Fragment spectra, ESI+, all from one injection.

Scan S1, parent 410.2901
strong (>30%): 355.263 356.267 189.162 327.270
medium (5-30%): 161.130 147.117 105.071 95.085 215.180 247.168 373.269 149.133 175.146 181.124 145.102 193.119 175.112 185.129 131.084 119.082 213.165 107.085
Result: Composition C23H40NO5+; not identified further. Some main peaks are unassigned, so the spectrum may be mixed. Retention time: 5.4 min.

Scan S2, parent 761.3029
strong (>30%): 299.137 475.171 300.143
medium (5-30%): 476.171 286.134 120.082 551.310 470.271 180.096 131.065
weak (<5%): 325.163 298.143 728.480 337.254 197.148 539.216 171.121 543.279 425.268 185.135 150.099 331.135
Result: Likely formula C39H44N4O12 ([M+H]+, ion C39H45N4O12+). Likely class: Tetrapyrroles and derivatives. (p = 0.71). Retention time: 5.6 min.
Ranked candidates for C39H44N4O12 [M+H]+: Bilirubin glucuronide, C=CC1=C(C)C(=Cc2[nH]c(Cc3[nH]c(C=C4NC(=O)C(C)=C4C=C)c(C)c3CCC(=O)O)c(CCC(=O)OC3OC(C(=O)O)C(O)C(O)C3O)c2C)NC1=O: 23%; mono(glucosyluronic acid)bilirubin, C=CC1=C(C)C(=Cc2[nH]c(Cc3[nH]c(C=C4NC(=O)C(C)=C4C=C)c(C)c3CCC(=O)OC3OC(C(=O)O)C(O)C(O)C3O)c(CCC(=O)O)c2C)NC1=O: 16%; C=CC1=C(C)C(=Cc2[nH]c(Cc3[nH]c(C=C4NC(=O)C(C)=C4C=C)c(C)c3CCC(=O)O)c(CCC(=O)OC3C(O)OC(C(=O)O)C(O)C3O)c2C)NC1=O: 7%; C=CC1=C(C)C(=CC2=NC(Cc3[nH]c(C=C4NC(=O)C(C)=C4C=C)c(C)c3CCC(=O)OC3OC(C(=O)O)C(O)C(O)C3O)C(CCC(=O)O)=C2C)NC1=O: 6%; C=CC1=C(C)C(=Cc2[nH]c(Cc3[nH]c(C=C4NC(=O)C(C)=C4C=C)c(C)c3CCC(=O)OC3C(O)C(O)OC(C(=O)O)C3O)c(CCC(=O)O)c2C)NC1=O: 5%; something else: 43%
Peak assignments: 539.216 C32H31N2O6+; 476.171 C27H26NO7+; 475.171 C23H27N2O9+; 331.135 C10H23N2O10+; 325.163 C17H25O6+; 299.137 C17H19N2O3+; 298.143 C18H20NO3+; 286.134 C19H16N3+

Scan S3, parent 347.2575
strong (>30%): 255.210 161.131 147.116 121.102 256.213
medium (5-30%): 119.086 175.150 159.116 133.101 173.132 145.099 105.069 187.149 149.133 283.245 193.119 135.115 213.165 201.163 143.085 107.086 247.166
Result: By mass alone: 173.132 C13H17+, 159.116 C12H15+, 149.133 C11H17+, 147.116 C11H15+, 133.101 C10H13+, 119.086 C9H11+. Retention time: 4.9 min.

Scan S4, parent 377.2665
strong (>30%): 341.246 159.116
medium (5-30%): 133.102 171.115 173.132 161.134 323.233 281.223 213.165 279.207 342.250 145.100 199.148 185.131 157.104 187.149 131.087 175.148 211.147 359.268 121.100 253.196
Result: Precursor loses 2 H2O to 341.246, 3 H2O to 323.233. By mass alone: 173.132 C13H17+, 145.100 C11H13+. Retention time: 4.3 min.

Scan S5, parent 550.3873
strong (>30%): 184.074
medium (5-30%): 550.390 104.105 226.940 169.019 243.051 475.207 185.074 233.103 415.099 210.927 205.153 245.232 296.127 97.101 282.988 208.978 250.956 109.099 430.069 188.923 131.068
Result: Likely formula C28H56NO7P ([M+H]+, ion C28H57NO7P+). Likely class: Glycerophospholipids. (p = 0.73). Retention time: 7.4 min.
Peak assignments: 550.390 C28H57NO7P+ precursor; 184.074 C12H10NO+; 97.101 C7H13+

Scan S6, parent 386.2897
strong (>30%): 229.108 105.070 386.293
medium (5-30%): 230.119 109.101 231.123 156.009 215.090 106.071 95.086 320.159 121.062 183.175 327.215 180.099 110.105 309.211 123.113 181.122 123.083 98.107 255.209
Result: Ion formula probably C21H40NO5+. The call may need more than this one scan. Retention time: 5.3 min.

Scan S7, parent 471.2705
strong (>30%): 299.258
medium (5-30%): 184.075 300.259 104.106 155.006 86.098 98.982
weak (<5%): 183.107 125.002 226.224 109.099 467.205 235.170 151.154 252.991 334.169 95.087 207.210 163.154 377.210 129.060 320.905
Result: Probably LPG 15:0, C21H43O9P, as [M+H]+. (p = 0.76). Retention time: 6.4 min.
Peak assignments: 299.258 C18H35O3+

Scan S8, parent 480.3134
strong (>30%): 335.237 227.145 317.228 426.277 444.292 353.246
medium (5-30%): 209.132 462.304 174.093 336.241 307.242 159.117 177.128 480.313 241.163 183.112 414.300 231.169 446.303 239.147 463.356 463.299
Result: Composition C27H46NO4S+; not identified further. This scan alone may not settle the call. Retention time: 5.1 min.

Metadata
Organism or sample type: Mus musculus
Acquired on: impact
Study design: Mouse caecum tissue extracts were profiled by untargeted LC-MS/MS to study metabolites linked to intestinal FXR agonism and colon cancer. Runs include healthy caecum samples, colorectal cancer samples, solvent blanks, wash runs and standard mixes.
Sample metadata: extract: methanol-water (1:1); material: caecum tissue; health: healthy; method: C18 RP-UHPLC, Bruker Maxis Impact, positive ESI
Study: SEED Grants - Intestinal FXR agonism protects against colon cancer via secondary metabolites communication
